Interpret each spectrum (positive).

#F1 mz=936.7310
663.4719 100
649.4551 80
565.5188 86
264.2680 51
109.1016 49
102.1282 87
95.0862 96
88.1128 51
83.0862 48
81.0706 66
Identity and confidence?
Low-mass fragments fit 109.1016 C8H13+, 102.1282 C6H16N+, 95.0862 C7H11+, 88.1128 C5H14N+, 83.0862 C6H11+, 81.0706 C6H9+. Retention time: 16.6 min.

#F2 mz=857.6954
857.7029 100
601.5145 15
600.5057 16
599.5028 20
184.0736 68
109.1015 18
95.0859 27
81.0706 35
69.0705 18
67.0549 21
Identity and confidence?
Low-mass fragments fit 109.1015 C8H13+, 95.0859 C7H11+, 81.0706 C6H9+, 69.0705 C5H9+, 67.0549 C5H7+. Retention time: 16.6 min.

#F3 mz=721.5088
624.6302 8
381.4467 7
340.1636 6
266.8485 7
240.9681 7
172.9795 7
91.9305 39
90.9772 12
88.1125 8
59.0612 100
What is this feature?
Low-mass fragments fit 88.1125 C5H14N+, 59.0612 C2H7N2+. Retention time: 18.4 min.

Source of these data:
Organism: Homo sapiens
MS platform: Q-Exactive
Preparation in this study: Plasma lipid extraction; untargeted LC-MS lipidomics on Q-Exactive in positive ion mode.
Material: plasma
Method: positive mode LC-MS, Q-Exactive
Clinical group: normal control
Dataset: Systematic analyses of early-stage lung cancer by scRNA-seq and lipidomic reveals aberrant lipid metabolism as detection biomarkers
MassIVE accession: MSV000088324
